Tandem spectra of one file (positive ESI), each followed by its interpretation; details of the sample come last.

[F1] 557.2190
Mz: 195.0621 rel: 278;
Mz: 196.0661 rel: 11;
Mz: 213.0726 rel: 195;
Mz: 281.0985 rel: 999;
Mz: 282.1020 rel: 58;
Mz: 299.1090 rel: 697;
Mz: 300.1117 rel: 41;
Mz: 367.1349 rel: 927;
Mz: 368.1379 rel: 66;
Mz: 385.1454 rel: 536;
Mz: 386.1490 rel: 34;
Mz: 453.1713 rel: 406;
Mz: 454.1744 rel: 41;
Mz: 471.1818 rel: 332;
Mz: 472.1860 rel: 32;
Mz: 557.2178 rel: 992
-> Likely CC(O)CC(=O)OC(C)CC(=O)OC(C)CC(=O)OC(C)CC(=O)OC(C)CC(=O)OC(C)CC(=O)O (C24H38O13, [M+Na]+). Likely class: Carboxylic acids and derivatives. Confidence 0.79. It comes off at 7.1 min.
Annotated peaks: m/z 195.0621 C8H12NaO4+; m/z 213.0726 C8H14NaO5+; m/z 281.0985 C12H18NaO6+; m/z 299.1090 C12H20NaO7+; m/z 367.1349 C16H24NaO8+ loss of C8H14O5; m/z 385.1454 C16H26NaO9+ loss of C8H12O4; m/z 453.1713 C20H30NaO10+ loss of C4H8O3; m/z 471.1818 C20H32NaO11+ loss of C4H6O2; m/z 557.2178 C24H38NaO13+ precursor
Chance of each structure for C24H38O13 [M+Na]+: CC(O)CC(=O)OC(C)CC(=O)OC(C)CC(=O)OC(C)CC(=O)OC(C)CC(=O)OC(C)CC(=O)O (0.79); none of these (0.21)

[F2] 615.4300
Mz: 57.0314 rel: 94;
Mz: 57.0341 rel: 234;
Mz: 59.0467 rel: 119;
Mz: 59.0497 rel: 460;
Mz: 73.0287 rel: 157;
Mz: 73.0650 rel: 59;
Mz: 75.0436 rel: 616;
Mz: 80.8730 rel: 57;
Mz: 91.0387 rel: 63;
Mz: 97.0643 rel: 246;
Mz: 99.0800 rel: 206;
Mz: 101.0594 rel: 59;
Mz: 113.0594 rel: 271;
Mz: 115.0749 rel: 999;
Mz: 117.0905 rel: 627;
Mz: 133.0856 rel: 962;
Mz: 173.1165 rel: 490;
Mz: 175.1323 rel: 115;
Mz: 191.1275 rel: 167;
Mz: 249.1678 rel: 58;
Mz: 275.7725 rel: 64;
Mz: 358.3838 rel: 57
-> Tentatively CC(O)COC(C)COC(C)COC(COCC(C)OCC(C)OC(C)CO)COCC(C)OCC(C)OC(C)CO or a related isomer (C30H62O12, [M+H]+). Confidence 0.52. It comes off at 7.1 min.
Annotated peaks: m/z 57.0341 C3H5O+; m/z 59.0497 C3H7O+; m/z 73.0287 C3H5O2+; m/z 73.0650 C4H9O+; m/z 75.0436 C3H7O2+; m/z 91.0387 C3H7O3+; m/z 97.0643 C6H9O+; m/z 99.0800 C6H11O+; m/z 101.0594 C5H9O2+; m/z 113.0594 C6H9O2+; m/z 115.0749 C6H11O2+; m/z 117.0905 C6H13O2+; m/z 133.0856 C6H13O3+; m/z 173.1165 C9H17O3+; m/z 175.1323 C9H19O3+; m/z 191.1275 C9H19O4+; m/z 249.1678 C12H25O5+
Chance of each structure for C30H62O12 [M+H]+: CC(O)COC(C)COC(C)COCC(COCC(C)OCC(C)OCC(C)O)OCC(C)OCC(C)OCC(C)O (0.07); CC(CO)OCC(C)OCC(C)OCC(C)OCC(C)OCC(C)OCC(C)OCC(C)OCC(C)OCC(O)CO (in silico) (0.05); COCCOCC(O)COC(C)COC(C)COC(C)COC(C)COC(C)COC(C)COC(C)COC(C)CO (0.04); CC(O)COC(C)COC(C)COC(COCC(C)OCC(C)OC(C)CO)COCC(C)OCC(C)OC(C)CO (0.03); none of these (0.81)

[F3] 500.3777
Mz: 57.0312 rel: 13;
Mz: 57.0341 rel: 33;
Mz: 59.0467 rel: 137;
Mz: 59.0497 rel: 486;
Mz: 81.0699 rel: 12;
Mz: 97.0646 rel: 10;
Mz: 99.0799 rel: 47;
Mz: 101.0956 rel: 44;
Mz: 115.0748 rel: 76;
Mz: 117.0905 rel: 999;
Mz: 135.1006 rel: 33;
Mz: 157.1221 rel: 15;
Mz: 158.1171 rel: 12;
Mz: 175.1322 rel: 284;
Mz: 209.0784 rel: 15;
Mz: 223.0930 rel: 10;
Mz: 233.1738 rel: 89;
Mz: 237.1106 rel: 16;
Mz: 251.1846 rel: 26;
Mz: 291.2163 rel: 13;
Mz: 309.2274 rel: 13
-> Likely PPG (8), CC(O)COC(C)COC(C)COC(C)COC(C)COC(C)COC(C)COC(C)CO (C24H50O9, [M+NH4]+). Likely class: Organooxygen compounds. Confidence 0.85. It comes off at 7.1 min.
Annotated peaks: m/z 59.0497 C3H7O+; m/z 99.0799 C6H11O+; m/z 101.0956 C6H13O+; m/z 115.0748 C6H11O2+; m/z 117.0905 C6H13O2+; m/z 175.1322 C9H19O3+; m/z 233.1738 C12H25O4+
Chance of each structure for C24H50O9 [M+NH4]+: PPG (8), CC(O)COC(C)COC(C)COC(C)COC(C)COC(C)COC(C)COC(C)CO (0.85); none of these (0.15)

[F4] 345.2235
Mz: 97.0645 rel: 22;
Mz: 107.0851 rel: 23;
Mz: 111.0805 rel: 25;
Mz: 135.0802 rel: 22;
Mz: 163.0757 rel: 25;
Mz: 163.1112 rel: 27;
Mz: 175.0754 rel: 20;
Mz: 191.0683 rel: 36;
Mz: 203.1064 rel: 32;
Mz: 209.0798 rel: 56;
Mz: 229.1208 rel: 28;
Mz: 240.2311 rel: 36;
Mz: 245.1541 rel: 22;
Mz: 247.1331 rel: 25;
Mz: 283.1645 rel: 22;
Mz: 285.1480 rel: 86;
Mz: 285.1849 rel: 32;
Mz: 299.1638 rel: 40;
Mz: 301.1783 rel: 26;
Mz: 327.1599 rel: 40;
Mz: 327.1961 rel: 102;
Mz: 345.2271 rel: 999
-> Fragments with one fitting formula: 163.1112 C11H15O+, 135.0802 C9H11O+, 107.0851 C8H11+, 97.0645 C6H9O+. It comes off at 7.1 min.

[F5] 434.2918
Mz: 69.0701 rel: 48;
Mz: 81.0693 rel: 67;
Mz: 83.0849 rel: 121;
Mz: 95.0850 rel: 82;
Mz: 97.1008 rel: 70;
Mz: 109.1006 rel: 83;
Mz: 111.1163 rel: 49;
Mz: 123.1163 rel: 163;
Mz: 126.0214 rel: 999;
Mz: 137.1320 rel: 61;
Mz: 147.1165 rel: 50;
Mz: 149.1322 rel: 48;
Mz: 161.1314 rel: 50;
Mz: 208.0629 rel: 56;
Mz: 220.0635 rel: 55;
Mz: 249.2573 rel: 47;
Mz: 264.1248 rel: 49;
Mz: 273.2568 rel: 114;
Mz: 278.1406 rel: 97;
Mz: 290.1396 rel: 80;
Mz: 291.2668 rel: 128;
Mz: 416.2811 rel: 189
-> A weak lead: FA 20:1;O amide of taurine, C22H43NO5S, [M+H]+. Confidence 0.67. It comes off at 7.2 min.
Annotated peaks: m/z 69.0701 C5H9+; m/z 81.0693 C6H9+; m/z 83.0849 C6H11+; m/z 95.0850 C7H11+; m/z 97.1008 C7H13+; m/z 109.1006 C8H13+; m/z 111.1163 C8H15+; m/z 123.1163 C9H15+; m/z 126.0214 C2H8NO3S+; m/z 137.1320 C10H17+; m/z 147.1165 C11H15+; m/z 149.1322 C11H17+; m/z 161.1314 C12H17+; m/z 208.0629 C7H14NO4S+; m/z 220.0635 C8H14NO4S+; m/z 249.2573 C18H33+ loss of C4H11NO5S; m/z 264.1248 C11H22NO4S+ loss of C11H22O; m/z 273.2568 C20H33+ loss of C2H11NO5S; m/z 278.1406 C12H24NO4S+ loss of C10H20O; m/z 291.2668 C20H35O+ loss of C2H9NO4S; m/z 416.2811 C22H42NO4S+ loss of H2O

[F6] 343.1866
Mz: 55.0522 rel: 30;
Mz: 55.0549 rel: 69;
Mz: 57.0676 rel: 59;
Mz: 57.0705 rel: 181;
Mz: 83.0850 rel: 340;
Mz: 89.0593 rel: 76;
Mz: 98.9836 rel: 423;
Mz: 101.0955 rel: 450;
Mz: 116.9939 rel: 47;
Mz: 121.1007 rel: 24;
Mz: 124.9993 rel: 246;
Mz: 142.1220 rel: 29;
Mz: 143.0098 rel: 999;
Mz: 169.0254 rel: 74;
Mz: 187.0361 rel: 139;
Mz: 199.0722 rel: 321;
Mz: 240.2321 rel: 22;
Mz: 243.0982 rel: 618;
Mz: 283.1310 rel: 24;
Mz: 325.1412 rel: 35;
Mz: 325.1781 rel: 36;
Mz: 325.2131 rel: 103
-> Tentatively bis(2-butoxyethyl) 2-hydroxyethyl phosphate, CCCCOCCOP(=O)(OCCO)OCCOCCCC (C14H31O7P, [M+H]+). Confidence 0.62. It comes off at 7.3 min.
Annotated peaks: m/z 55.0549 C4H7+; m/z 57.0705 C4H9+; m/z 83.0850 C6H11+; m/z 89.0593 C4H9O2+; m/z 98.9836 H4O4P+; m/z 101.0955 C6H13O+; m/z 124.9993 C2H6O4P+; m/z 143.0098 C2H8O5P+; m/z 169.0254 C4H10O5P+ loss of C10H22O2; m/z 187.0361 C4H12O6P+ loss of C10H20O; m/z 199.0722 C6H16O5P+ loss of C8H16O2; m/z 243.0982 C8H20O6P+ loss of C6H12O
Chance of each structure for C14H31O7P [M+H]+: bis(2-butoxyethyl) 2-hydroxyethyl phosphate, CCCCOCCOP(=O)(OCCO)OCCOCCCC (0.62); CCCCOCCOCCOP(=O)(O)OCCOCCCC (in silico) (0.05); none of these (0.33)

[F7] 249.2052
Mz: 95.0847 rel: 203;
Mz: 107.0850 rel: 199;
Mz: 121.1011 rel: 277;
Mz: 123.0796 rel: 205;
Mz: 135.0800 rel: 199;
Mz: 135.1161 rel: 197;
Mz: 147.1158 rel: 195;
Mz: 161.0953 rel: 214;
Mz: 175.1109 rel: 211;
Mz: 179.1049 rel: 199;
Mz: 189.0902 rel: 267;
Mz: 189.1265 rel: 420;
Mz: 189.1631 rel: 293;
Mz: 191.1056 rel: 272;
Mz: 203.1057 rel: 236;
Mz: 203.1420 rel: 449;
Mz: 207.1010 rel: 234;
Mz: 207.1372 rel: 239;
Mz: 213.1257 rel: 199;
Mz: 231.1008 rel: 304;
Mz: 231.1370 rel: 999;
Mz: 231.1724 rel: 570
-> Best ion formula, uncertain: C13H29O4+. This spectrum alone may not be enough to confirm it. It comes off at 7.3 min.

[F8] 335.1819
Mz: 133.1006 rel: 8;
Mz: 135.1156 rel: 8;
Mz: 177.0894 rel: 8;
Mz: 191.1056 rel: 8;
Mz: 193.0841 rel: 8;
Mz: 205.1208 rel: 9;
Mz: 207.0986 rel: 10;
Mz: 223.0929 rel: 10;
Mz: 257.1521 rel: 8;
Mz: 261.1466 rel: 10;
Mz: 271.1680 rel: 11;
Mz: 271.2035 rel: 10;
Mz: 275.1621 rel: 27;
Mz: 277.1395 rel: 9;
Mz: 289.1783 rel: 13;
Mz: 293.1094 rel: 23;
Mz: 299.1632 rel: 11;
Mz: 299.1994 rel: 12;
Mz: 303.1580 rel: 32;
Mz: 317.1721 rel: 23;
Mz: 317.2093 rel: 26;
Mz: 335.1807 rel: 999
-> Best ion formula, uncertain: C17H28NaO5+. A better scan would help confirm this. Confidence 0.86. It comes off at 7.3 min.
Annotated peaks: m/z 133.1006 C10H13+; m/z 135.1156 C10H15+; m/z 177.0894 C11H13O2+ loss of C6H15NaO3; m/z 191.1056 C12H15O2+ loss of C5H13NaO3; m/z 193.0841 C11H13O3+ loss of C6H15NaO2; m/z 205.1208 C13H17O2+ loss of C4H11NaO3; m/z 207.0986 C10H16NaO3+ loss of C7H12O2; m/z 223.0929 C10H16NaO4+ loss of C7H12O; m/z 257.1521 C17H21O2+ loss of H7NaO3; m/z 261.1466 C16H21O3+ loss of CH7NaO2; m/z 275.1621 C17H23O3+ loss of H5NaO2; m/z 277.1395 C14H22NaO4+ loss of C3H6O; m/z 335.1807 C17H28NaO5+ precursor

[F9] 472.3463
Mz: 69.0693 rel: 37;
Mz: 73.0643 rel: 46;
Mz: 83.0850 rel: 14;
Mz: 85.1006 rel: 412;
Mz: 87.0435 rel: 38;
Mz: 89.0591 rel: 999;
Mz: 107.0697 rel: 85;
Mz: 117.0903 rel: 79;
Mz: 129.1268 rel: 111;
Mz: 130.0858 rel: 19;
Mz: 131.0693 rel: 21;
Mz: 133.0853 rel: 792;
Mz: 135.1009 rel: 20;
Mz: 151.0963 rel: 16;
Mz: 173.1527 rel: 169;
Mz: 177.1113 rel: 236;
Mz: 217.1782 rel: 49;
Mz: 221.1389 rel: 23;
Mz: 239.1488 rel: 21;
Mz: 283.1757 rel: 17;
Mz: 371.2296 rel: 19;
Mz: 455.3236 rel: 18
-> Tentatively CCCCCCOCCOCCOCCOCCOCCOCCOCCOCCO (C22H46O9, [M+NH4]+). Likely class: Organooxygen compounds. Confidence 0.59. It comes off at 7.4 min.
Annotated peaks: m/z 73.0643 C4H9O+; m/z 85.1006 C6H13+; m/z 89.0591 C4H9O2+; m/z 107.0697 C4H11O3+; m/z 117.0903 C6H13O2+; m/z 129.1268 C8H17O+; m/z 133.0853 C6H13O3+; m/z 173.1527 C10H21O2+; m/z 177.1113 C8H17O4+; m/z 217.1782 C12H25O3+
Chance of each structure for C22H46O9 [M+NH4]+: CCCCCCOCCOCCOCCOCCOCCOCCOCCOCCO (0.59); CCC(C)CCOCCOCCOCCOCCOCCOCCOCCOCCO (0.08); none of these (0.33)

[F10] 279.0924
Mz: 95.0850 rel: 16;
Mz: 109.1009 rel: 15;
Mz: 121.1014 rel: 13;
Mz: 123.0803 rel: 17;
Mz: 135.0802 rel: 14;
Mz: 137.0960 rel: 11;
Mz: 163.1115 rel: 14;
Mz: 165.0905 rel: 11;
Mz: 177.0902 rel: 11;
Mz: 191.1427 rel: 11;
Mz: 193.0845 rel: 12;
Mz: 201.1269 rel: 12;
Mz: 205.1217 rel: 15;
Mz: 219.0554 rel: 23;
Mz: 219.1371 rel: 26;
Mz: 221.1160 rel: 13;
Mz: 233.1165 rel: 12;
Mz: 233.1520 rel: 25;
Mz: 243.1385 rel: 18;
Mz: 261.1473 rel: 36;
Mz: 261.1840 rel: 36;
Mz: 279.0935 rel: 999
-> Best ion formula, uncertain: C18H16OP+. This spectrum alone may not be enough to confirm it. It comes off at 7.4 min.

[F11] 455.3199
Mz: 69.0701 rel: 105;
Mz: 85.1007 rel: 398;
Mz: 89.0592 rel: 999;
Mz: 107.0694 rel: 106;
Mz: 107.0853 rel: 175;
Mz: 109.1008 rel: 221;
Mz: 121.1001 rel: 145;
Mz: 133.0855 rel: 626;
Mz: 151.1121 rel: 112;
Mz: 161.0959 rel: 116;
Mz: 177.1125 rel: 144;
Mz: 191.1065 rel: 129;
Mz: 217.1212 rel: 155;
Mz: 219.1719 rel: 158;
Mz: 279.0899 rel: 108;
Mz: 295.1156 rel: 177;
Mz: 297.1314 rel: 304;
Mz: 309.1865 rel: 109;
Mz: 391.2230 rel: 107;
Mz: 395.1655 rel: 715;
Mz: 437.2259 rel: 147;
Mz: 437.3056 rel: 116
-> C22H47O9+; most likely C22H46O9 as [M+H]+. No structure assigned. Likely class: Organooxygen compounds. A better scan would help confirm this. Confidence 0.91. It comes off at 7.4 min.
Annotated peaks: m/z 69.0701 C5H9+; m/z 85.1007 C6H13+; m/z 89.0592 C4H9O2+; m/z 107.0694 C4H11O3+; m/z 107.0853 C8H11+; m/z 109.1008 C8H13+; m/z 121.1001 C9H13+; m/z 133.0855 C6H13O3+; m/z 161.0959 C11H13O+; m/z 191.1065 C12H15O2+; m/z 217.1212 C14H17O2+
Chance of each structure for C22H46O9 [M+H]+: CCCCCCOCCOCCOCCOCCOCCOCCOCCOCCO (0.15); CCC(C)CCOCCOCCOCCOCCOCCOCCOCCOCCO (0.03); none of these (0.82)

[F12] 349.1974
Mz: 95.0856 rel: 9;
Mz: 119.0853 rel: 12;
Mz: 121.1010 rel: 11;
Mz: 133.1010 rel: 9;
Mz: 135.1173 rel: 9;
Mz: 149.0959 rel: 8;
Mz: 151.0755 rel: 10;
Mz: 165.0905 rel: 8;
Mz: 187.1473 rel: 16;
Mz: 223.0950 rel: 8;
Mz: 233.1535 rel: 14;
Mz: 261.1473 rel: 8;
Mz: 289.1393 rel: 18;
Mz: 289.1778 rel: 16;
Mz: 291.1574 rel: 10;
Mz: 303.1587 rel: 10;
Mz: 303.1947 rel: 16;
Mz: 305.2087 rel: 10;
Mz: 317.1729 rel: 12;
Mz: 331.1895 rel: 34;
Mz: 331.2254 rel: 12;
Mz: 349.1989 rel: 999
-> Best ion formula, uncertain: C18H30NaO5+. A better scan would help confirm this. Confidence 0.69. It comes off at 7.5 min.
Annotated peaks: m/z 95.0856 C7H11+; m/z 119.0853 C9H11+; m/z 121.1010 C9H13+; m/z 133.1010 C10H13+; m/z 149.0959 C10H13O+; m/z 151.0755 C9H11O2+ loss of C9H19NaO3; m/z 165.0905 C10H13O2+ loss of C8H17NaO3; m/z 187.1473 C14H19+ loss of C4H11NaO5; m/z 223.0950 C12H15O4+ loss of C6H15NaO; m/z 233.1535 C15H21O2+ loss of C3H9NaO3; m/z 261.1473 C16H21O3+ loss of C2H9NaO2; m/z 289.1393 C15H22NaO4+ loss of C3H8O; m/z 289.1778 C18H25O3+ loss of H5NaO2; m/z 349.1989 C18H30NaO5+ precursor

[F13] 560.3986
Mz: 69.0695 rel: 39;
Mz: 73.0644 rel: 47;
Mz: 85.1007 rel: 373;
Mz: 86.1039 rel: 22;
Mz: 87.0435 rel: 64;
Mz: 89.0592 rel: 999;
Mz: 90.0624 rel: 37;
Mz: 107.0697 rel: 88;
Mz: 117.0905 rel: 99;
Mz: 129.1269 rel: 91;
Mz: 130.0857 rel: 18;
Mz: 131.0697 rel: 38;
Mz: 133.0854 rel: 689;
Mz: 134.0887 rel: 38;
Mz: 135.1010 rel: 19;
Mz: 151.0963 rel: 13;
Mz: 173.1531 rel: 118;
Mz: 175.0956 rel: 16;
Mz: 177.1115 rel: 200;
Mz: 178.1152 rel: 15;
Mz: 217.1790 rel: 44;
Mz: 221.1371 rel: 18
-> Tentatively CCCCCCOCCOCCOCCOCCOCCOCCOCCOCCOCCOCCO (C26H54O11, [M+NH4]+). Confidence 0.52. It comes off at 7.5 min.
Annotated peaks: m/z 73.0644 C4H9O+; m/z 85.1007 C6H13+; m/z 87.0435 C4H7O2+; m/z 89.0592 C4H9O2+; m/z 107.0697 C4H11O3+; m/z 117.0905 C6H13O2+; m/z 129.1269 C8H17O+; m/z 133.0854 C6H13O3+; m/z 173.1531 C10H21O2+; m/z 177.1115 C8H17O4+; m/z 217.1790 C12H25O3+
Chance of each structure for C26H54O11 [M+NH4]+: CCCCCCOCCOCCOCCOCCOCCOCCOCCOCCOCCOCCO (0.52); CCC(C)CCOCCOCCOCCOCCOCCOCCOCCOCCOCCOCCO (in silico) (0.03); none of these (0.45)

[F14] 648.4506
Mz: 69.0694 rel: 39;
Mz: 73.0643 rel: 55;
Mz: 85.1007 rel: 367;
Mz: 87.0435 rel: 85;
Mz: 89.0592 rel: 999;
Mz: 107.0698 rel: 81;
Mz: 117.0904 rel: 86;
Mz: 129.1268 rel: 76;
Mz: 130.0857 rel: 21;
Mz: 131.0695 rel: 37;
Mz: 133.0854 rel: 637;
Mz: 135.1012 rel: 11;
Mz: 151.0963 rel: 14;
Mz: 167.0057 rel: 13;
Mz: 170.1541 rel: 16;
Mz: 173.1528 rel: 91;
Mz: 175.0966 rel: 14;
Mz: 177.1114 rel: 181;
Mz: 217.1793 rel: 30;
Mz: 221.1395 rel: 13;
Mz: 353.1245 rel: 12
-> Tentatively CCCCCCOCCOCCOCCOCCOCCOCCOCCOCCOCCOCCOCCOCCO (C30H62O13, [M+NH4]+). Likely class: Organooxygen compounds. Confidence 0.53. It comes off at 7.6 min.
Annotated peaks: m/z 73.0643 C4H9O+; m/z 85.1007 C6H13+; m/z 87.0435 C4H7O2+; m/z 89.0592 C4H9O2+; m/z 107.0698 C4H11O3+; m/z 117.0904 C6H13O2+; m/z 129.1268 C8H17O+; m/z 133.0854 C6H13O3+; m/z 173.1528 C10H21O2+; m/z 177.1114 C8H17O4+
Chance of each structure for C30H62O13 [M+NH4]+: CCCCCCOCCOCCOCCOCCOCCOCCOCCOCCOCCOCCOCCOCCO (0.53); CCC(C)CCOCCOCCOCCOCCOCCOCCOCCOCCOCCOCCOCCOCCO (in silico) (0.03); none of these (0.44)

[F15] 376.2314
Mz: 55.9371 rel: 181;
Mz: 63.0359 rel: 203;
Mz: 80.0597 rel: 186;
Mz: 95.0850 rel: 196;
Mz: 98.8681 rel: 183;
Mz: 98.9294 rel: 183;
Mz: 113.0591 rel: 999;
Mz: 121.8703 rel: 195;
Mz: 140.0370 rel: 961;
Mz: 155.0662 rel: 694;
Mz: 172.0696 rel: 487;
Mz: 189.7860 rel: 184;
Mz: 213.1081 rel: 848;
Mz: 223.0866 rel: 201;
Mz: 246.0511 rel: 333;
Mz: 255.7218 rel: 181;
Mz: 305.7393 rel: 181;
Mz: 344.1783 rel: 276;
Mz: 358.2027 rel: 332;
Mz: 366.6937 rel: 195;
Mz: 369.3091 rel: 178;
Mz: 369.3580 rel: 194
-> Best ion formula, uncertain: C18H34NO7+. Another ion of the same compound would help confirm this. It comes off at 7.6 min.

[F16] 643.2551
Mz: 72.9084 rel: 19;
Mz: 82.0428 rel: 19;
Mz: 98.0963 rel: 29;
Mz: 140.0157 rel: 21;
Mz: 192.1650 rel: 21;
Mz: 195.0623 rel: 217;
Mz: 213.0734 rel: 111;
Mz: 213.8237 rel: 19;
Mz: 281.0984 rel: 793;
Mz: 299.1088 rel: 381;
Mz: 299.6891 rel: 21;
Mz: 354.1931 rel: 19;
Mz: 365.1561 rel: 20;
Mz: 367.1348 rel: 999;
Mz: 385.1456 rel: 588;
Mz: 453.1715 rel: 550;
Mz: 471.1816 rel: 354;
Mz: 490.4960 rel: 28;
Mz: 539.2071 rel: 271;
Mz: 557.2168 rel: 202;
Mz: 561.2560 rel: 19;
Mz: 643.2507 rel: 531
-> Likely CC(O)CC(=O)OC(C)CC(=O)OC(C)CC(=O)OC(C)CC(=O)OC(C)CC(=O)OC(C)CC(=O)OC(C)CC(=O)O (C28H44O15, [M+Na]+). Confidence 0.79. It comes off at 7.7 min.
Annotated peaks: m/z 195.0623 C8H12NaO4+; m/z 213.0734 C8H14NaO5+; m/z 281.0984 C12H18NaO6+; m/z 299.1088 C12H20NaO7+; m/z 367.1348 C16H24NaO8+; m/z 385.1456 C16H26NaO9+; m/z 453.1715 C20H30NaO10+ loss of C8H14O5; m/z 471.1816 C20H32NaO11+ loss of C8H12O4; m/z 539.2071 C24H36NaO12+ loss of C4H8O3; m/z 557.2168 C24H38NaO13+ loss of C4H6O2; m/z 643.2507 C28H44NaO15+ precursor
Chance of each structure for C28H44O15 [M+Na]+: CC(O)CC(=O)OC(C)CC(=O)OC(C)CC(=O)OC(C)CC(=O)OC(C)CC(=O)OC(C)CC(=O)OC(C)CC(=O)O (0.79); none of these (0.21)

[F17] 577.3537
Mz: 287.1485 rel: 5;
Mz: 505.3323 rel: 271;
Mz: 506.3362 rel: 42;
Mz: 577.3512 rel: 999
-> C27H54NaO11+; most likely C27H54O11 as [M+Na]+. No structure assigned. Confidence 0.87. It comes off at 7.8 min.
Annotated peaks: m/z 505.3323 C24H50NaO9+ loss of C3H4O2; m/z 577.3512 C27H54NaO11+ precursor
Chance of each structure for C27H54O11 [M+Na]+: CC(O)COC(C)COC(C)COC(C)COC(C)COC(C)COC(C)COC(C)COCCC(=O)O (0.29); CCCCCCCCOCCOCCOCCOCCOCCOCCOCCOCCOCCC(=O)O (0.27); none of these (0.44)

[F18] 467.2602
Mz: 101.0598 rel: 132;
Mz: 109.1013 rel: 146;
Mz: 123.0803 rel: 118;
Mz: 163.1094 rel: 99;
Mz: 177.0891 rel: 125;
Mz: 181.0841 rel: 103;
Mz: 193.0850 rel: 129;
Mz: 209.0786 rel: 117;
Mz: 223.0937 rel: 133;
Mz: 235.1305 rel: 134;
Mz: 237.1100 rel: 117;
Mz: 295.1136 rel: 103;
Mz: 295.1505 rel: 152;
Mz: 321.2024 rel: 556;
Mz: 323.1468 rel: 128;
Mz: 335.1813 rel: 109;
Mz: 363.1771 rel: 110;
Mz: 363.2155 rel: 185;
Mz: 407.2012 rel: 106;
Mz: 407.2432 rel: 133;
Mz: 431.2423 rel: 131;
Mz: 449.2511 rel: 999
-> Mass differences fit C6H10O4 to 321.2024. Fragments with one fitting formula: 123.0803 C8H11O+. It comes off at 7.9 min.

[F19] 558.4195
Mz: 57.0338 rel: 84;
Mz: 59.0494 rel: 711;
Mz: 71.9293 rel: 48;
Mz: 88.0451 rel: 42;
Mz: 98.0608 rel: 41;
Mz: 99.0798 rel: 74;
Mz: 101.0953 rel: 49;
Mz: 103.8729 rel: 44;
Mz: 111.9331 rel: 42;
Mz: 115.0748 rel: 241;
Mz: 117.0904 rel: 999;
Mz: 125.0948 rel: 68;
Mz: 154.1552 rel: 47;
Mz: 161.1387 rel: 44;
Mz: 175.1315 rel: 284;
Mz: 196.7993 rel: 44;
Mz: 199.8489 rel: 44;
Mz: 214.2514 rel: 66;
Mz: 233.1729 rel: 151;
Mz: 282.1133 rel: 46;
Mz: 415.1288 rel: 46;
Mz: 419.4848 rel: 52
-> Likely PPG (9), CC(O)COC(C)COC(C)COC(C)COC(C)COC(C)COC(C)COC(C)COC(C)CO (C27H56O10, [M+NH4]+). Likely class: Organooxygen compounds. Confidence 0.90. It comes off at 7.9 min.
Annotated peaks: m/z 57.0338 C3H5O+; m/z 59.0494 C3H7O+; m/z 99.0798 C6H11O+; m/z 101.0953 C6H13O+; m/z 115.0748 C6H11O2+; m/z 117.0904 C6H13O2+; m/z 125.0948 C8H13O+; m/z 175.1315 C9H19O3+; m/z 214.2514 C14H32N+; m/z 233.1729 C12H25O4+
Chance of each structure for C27H56O10 [M+NH4]+: PPG (9), CC(O)COC(C)COC(C)COC(C)COC(C)COC(C)COC(C)COC(C)COC(C)CO (0.90); none of these (0.10)

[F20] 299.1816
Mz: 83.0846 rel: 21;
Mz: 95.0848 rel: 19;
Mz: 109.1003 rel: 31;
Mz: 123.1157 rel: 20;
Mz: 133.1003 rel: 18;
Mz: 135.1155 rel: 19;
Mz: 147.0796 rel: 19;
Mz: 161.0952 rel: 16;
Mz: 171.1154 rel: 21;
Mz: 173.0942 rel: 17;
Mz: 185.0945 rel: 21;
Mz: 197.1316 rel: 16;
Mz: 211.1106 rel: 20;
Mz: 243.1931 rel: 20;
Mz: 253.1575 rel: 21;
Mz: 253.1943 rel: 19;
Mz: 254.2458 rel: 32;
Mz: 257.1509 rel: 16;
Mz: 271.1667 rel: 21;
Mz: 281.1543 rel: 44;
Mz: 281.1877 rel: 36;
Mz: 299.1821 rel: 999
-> Fragments with one fitting formula: 133.1003 C10H13+, 109.1003 C8H13+, 95.0848 C7H11+. It comes off at 8.0 min.

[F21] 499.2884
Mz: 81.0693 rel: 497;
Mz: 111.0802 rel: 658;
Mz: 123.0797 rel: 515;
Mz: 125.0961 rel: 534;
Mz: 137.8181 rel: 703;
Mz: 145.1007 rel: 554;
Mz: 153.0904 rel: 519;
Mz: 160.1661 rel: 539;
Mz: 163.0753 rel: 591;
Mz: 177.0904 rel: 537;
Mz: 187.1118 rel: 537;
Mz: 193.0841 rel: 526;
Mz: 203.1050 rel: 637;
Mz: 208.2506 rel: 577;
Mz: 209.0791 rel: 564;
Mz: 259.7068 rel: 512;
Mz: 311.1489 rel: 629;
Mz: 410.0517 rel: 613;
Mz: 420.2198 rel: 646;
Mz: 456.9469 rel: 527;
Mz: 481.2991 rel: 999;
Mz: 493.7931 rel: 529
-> Best ion formula, uncertain: C26H43O9+. A better scan would help confirm this. It comes off at 8.0 min.

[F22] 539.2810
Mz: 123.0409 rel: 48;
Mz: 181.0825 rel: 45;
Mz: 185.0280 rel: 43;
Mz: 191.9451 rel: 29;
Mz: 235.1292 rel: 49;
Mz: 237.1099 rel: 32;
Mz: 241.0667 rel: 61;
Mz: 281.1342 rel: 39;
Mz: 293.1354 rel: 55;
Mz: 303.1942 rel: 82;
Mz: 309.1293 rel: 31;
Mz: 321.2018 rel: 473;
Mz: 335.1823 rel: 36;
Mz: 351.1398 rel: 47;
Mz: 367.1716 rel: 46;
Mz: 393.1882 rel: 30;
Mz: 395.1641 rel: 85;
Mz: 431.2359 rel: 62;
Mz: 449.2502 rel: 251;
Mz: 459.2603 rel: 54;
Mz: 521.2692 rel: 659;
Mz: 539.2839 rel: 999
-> Mass differences fit H2O to 521.2692. It comes off at 8.0 min.

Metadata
Source given for the study: environmental samples
Acquired on: LTQ Orbitrap Elite
Material: sea spray aerosol on filter
Data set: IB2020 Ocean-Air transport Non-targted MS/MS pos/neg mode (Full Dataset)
